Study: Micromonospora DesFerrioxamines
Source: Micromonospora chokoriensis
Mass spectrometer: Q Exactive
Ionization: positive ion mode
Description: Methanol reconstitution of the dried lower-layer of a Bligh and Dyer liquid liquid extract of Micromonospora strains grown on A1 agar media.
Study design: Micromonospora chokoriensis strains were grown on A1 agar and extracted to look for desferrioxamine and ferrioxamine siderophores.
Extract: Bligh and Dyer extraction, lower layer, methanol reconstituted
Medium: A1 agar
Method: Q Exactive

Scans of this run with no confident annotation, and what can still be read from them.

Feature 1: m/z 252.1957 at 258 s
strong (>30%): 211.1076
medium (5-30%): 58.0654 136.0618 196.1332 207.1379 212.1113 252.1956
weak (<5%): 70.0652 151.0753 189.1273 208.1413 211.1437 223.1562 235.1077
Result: Losses from the precursor: C2H7N to 207.1379. Fragments with one fitting formula: 58.0654 C3H8N+. No formula scored well. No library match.

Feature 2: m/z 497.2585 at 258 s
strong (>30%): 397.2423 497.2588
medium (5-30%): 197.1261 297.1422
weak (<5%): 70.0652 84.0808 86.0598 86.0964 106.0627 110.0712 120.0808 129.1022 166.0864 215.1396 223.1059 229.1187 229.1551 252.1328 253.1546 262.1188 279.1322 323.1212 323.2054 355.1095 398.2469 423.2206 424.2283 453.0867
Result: Best ion formula, uncertain: C21H38N4NaO8+.
Peak formulas, by exact mass: 497.2588: precursor; 423.2206: C18H32N4NaO6+ (C3H6O2 lost); 397.2423: C17H34N4NaO5+; 297.1422: C12H22N2NaO5+; 223.1059: C9H16N2NaO3+; 197.1261: C8H18N2NaO2+; 166.0864: C9H12NO2+; 86.0964: C5H12N+; 84.0808: C5H10N+; 70.0652: C4H8N+

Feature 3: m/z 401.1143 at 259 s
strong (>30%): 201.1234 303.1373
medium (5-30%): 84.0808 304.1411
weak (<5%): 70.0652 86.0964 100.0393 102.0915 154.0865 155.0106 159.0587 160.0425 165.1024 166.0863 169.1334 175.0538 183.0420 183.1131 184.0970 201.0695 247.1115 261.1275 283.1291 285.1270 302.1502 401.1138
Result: [M+H]+ of C13H25N2O8PS; best candidate, uncertain: S-acetylphosphopantotheine, CC(=O)SCCNC(=O)CCNC(=O)C(O)C(C)(C)COP(=O)(O)O. Class: Carboxylic acids and derivatives.
Chance of each structure for C13H25N2O8PS [M+H]+: 59% S-acetylphosphopantotheine, CC(=O)SCCNC(=O)CCNC(=O)C(O)C(C)(C)COP(=O)(O)O; 41% other
Peak formulas, by exact mass: 401.1138: precursor; 303.1373: C13H23N2O4S+ (H3PO4 lost); 283.1291: C13H19N2O5+; 201.1234: C9H17N2O3+; 184.0970: C9H14NO3+; 183.1131: C9H15N2O2+; 84.0808: C5H10N+

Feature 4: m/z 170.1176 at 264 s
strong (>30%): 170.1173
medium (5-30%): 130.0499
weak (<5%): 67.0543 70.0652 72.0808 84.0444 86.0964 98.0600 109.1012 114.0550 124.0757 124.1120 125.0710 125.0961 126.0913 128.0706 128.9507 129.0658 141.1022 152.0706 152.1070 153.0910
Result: The ion is C9H16NO2+.
Peak formulas, by exact mass: 170.1173: precursor; 153.0910: C9H13O2+ (NH3 lost); 152.1070: C9H14NO+ (H2O lost); 128.0706: C6H10NO2+ (C3H6 lost); 126.0913: C7H12NO+ (C2H4O lost); 125.0961: C8H13O+ (CH3NO lost); 124.1120: C8H14N+ (CH2O2 lost); 124.0757: C7H10NO+ (C2H6O lost); 114.0550: C5H8NO2+ (C4H8 lost); 109.1012: C8H13+ (CH3NO2 lost); 98.0600: C5H8NO+ (C4H8O lost); 86.0964: C5H12N+ (C4H4O2 lost); 84.0444: C4H6NO+ (C5H10O lost); 72.0808: C4H10N+ (C5H6O2 lost); 70.0652: C4H8N+; 67.0543: C5H7+

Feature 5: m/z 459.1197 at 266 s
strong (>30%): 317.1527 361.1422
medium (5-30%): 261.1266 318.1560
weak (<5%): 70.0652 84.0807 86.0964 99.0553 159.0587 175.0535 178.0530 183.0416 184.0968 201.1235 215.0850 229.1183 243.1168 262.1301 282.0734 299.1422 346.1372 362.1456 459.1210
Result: Ion C15H28N2O10PS+, likely [M+H]+ of C15H27N2O10PS; structure open.
Chance of each structure for C15H27N2O10PS [M+H]+: 13% CC(C(=O)O)C(=O)SCCNC(=O)CCNC(=O)C(O)C(C)(C)COP(=O)(O)O; 87% other
Peak formulas, by exact mass: 459.1210: precursor; 361.1422: C15H25N2O6S+ (H3PO4 lost); 317.1527: C14H25N2O4S+; 261.1266: C11H21N2O3S+; 215.0850: C9H15N2O2S+; 184.0968: C9H14NO3+; 159.0587: C6H11N2OS+

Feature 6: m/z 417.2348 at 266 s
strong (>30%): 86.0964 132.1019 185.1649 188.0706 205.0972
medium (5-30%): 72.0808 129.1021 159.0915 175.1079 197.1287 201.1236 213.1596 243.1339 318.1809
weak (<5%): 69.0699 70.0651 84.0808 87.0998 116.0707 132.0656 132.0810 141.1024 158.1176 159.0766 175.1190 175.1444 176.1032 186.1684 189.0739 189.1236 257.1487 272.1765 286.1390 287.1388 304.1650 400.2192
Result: Fragments with one fitting formula: 159.0915 C10H11N2+, 132.1019 C6H14NO2+, 129.1021 C6H13N2O+, 86.0964 C5H12N+, 72.0808 C4H10N+. Formula candidates: C18H33N4O7+ (97% of fragment height). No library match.

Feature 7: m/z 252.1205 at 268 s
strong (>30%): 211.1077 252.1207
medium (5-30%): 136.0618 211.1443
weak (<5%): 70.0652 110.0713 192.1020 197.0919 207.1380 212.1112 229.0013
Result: The ion is C11H19NNaO4+. Another ion of the same compound would help confirm this. Much of the strong signal is not assigned to this ion.

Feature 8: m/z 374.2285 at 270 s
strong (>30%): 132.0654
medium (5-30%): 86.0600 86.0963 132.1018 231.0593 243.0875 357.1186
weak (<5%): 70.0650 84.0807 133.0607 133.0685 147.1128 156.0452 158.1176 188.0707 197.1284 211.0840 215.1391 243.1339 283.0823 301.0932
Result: Best ion formula, uncertain: C17H32N3O6+.
Chance of each structure for C17H31N3O6 [M+H]+: 13% Leu-Glu-Leu, CC(C)CC(N)C(=O)NC(CCC(=O)O)C(=O)NC(CC(C)C)C(=O)O; 7% Glu-Ile-Leu, CCC(C)C(NC(=O)C(N)CCC(=O)O)C(=O)NC(CC(C)C)C(=O)O; 7% Ile-Glu-Ile, CCC(C)C(N)C(=O)NC(CCC(=O)O)C(=O)NC(C(=O)O)C(C)CC; 6% Leu-Glu-Ile, CCC(C)C(NC(=O)C(CCC(=O)O)NC(=O)C(N)CC(C)C)C(=O)O; 67% other
Peak formulas, by exact mass: 156.0452: C10H6NO+; 132.1018: C6H14NO2+; 132.0654: C5H10NO3+; 86.0963: C5H12N+; 86.0600: C4H8NO+

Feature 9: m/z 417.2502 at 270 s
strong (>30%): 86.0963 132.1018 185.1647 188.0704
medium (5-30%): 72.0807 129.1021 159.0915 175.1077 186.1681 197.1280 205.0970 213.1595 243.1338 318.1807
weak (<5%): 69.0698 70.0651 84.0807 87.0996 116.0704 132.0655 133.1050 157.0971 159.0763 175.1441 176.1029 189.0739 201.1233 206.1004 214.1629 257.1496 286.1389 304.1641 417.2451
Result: [M+H]+ of C22H32N4O4; a weak lead is CCC(C)C(N)C(=O)NC(C(=O)NC(Cc1c[nH]c2ccccc12)C(=O)O)C(C)C or something close to it. Class: Polypeptides.
Chance of each structure for C22H32N4O4 [M+H]+: 14% CCC(C)C(N)C(=O)NC(C(=O)NC(Cc1c[nH]c2ccccc12)C(=O)O)C(C)C; 8% CCC(C)C(NC(=O)C(N)C(C)C)C(=O)NC(Cc1c[nH]c2ccccc12)C(=O)O; 8% CC(C)CC(N)C(=O)NC(C(=O)NC(Cc1c[nH]c2ccccc12)C(=O)O)C(C)C; 70% other
Peak formulas, by exact mass: 417.2451: precursor; 318.1807: C17H24N3O3+ (C5H9NO lost); 243.1338: C11H19N2O4+; 213.1595: C11H21N2O2+; 205.0970: C11H13N2O2+; 201.1233: C9H17N2O3+; 197.1280: C10H17N2O2+; 188.0704: C11H10NO2+; 185.1647: C10H21N2O+; 175.1077: C7H15N2O3+; 159.0915: C10H11N2+; 132.1018: C6H14NO2+; 129.1021: C6H13N2O+; 86.0963: C5H12N+; 72.0807: C4H10N+; 70.0651: C4H8N+

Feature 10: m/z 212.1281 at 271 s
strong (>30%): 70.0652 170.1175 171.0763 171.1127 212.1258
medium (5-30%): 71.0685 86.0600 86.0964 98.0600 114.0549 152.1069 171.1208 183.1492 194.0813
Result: Best ion formula, uncertain: C11H18NO3+.
Peak formulas, by exact mass: 212.1258: precursor; 170.1175: C9H16NO2+ (C2H2O lost); 152.1069: C9H14NO+ (C2H4O2 lost); 114.0549: C5H8NO2+ (C6H10O lost); 98.0600: C5H8NO+; 86.0964: C5H12N+; 86.0600: C4H8NO+; 70.0652: C4H8N+

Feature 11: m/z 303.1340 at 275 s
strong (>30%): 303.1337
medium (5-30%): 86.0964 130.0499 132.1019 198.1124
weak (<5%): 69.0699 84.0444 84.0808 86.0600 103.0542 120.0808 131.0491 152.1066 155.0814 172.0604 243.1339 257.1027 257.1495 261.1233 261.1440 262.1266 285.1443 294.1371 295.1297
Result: Best ion formula, uncertain: C16H19N2O4+.
Peak formulas, by exact mass: 303.1337: precursor; 261.1233: C14H17N2O3+ (C2H2O lost); 198.1124: C10H16NO3+; 172.0604: C7H10NO4+; 155.0814: C7H11N2O2+; 152.1066: C9H14NO+; 132.1019: C6H14NO2+; 131.0491: C9H7O+; 130.0499: C5H8NO3+; 120.0808: C8H10N+; 103.0542: C8H7+; 86.0964: C5H12N+; 86.0600: C4H8NO+; 84.0808: C5H10N+; 84.0444: C4H6NO+; 69.0699: C5H9+

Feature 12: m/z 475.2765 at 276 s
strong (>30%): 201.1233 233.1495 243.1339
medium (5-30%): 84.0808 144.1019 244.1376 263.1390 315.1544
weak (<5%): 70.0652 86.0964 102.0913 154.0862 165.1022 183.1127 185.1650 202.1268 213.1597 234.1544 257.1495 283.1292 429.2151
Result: [M+H]+ of C21H38N4O8; a weak lead is COC(=O)CCC(=O)NCCCCCN(O)C(=O)CCC(=O)NCCCCCN(O)C(C)=O or something close to it. Class: Fatty Acyls.
Chance of each structure for C21H38N4O8 [M+H]+: 35% COC(=O)CCC(=O)NCCCCCN(O)C(=O)CCC(=O)NCCCCCN(O)C(C)=O; 65% other
Peak formulas, by exact mass: 315.1544: C14H23N2O6+; 243.1339: C11H19N2O4+; 233.1495: C10H21N2O4+; 201.1233: C9H17N2O3+; 165.1022: C9H13N2O+; 144.1019: C7H14NO2+; 84.0808: C5H10N+; 70.0652: C4H8N+

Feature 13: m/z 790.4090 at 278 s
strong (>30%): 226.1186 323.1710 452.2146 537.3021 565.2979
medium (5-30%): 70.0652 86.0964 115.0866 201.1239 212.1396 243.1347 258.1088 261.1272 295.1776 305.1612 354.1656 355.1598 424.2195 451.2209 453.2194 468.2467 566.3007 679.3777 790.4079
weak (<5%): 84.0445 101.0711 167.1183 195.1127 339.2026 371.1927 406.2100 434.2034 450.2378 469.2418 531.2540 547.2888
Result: Fragments with one fitting formula: 115.0866 C5H11N2O+, 86.0964 C5H12N+, 70.0652 C4H8N+. No formula scored well. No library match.

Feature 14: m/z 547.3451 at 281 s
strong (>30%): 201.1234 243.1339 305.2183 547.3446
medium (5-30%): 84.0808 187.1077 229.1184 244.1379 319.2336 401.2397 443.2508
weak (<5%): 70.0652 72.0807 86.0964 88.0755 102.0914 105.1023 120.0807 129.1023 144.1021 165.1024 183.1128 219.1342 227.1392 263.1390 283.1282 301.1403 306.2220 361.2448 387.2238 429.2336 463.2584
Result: [M+H]+ of C24H46N6O8; a weak lead is CC(=O)N(O)CCCCCNC(=O)CCC(=O)N(O)CCCCCNC(=O)CCC(=O)N(O)CCCCN or something close to it. Class: Fatty Acyls.
Chance of each structure for C24H46N6O8 [M+H]+: 32% CC(=O)N(O)CCCCCNC(=O)CCC(=O)N(O)CCCCCNC(=O)CCC(=O)N(O)CCCCN; 68% other
Peak formulas, by exact mass: 547.3446: precursor; 443.2508: C20H35N4O7+; 401.2397: C18H33N4O6+; 361.2448: C16H33N4O5+; 319.2336: C14H31N4O4+; 305.2183: C13H29N4O4+; 243.1339: C11H19N2O4+; 229.1184: C10H17N2O4+; 201.1234: C9H17N2O3+; 187.1077: C8H15N2O3+; 144.1021: C7H14NO2+; 84.0808: C5H10N+; 70.0652: C4H8N+

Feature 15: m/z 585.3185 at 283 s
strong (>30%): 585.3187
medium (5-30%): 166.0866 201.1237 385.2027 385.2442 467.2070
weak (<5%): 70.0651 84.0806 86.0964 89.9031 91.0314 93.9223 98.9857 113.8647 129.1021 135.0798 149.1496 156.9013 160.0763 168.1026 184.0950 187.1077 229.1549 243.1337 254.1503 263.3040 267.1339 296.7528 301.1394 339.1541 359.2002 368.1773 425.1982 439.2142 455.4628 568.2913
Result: Best ion formula, uncertain: C33H41N6O4+.
Peak formulas, by exact mass: 585.3187: precursor; 568.2913: C33H38N5O4+ (NH3 lost); 467.2070: C28H27N4O3+; 439.2142: C29H29NO3+•; 385.2027: C24H25N4O+; 359.2002: C25H27O2+; 267.1339: C13H19N2O4+; 254.1503: C12H20N3O3+; 243.1337: C11H19N2O4+; 229.1549: C11H21N2O3+; 201.1237: C9H17N2O3+; 187.1077: C8H15N2O3+; 168.1026: C9H14NO2+; 166.0866: C9H12NO2+; 160.0763: C10H10NO+; 135.0798: C9H11O+; 129.1021: C6H13N2O+; 86.0964: C5H12N+; 84.0806: C5H10N+; 70.0651: C4H8N+
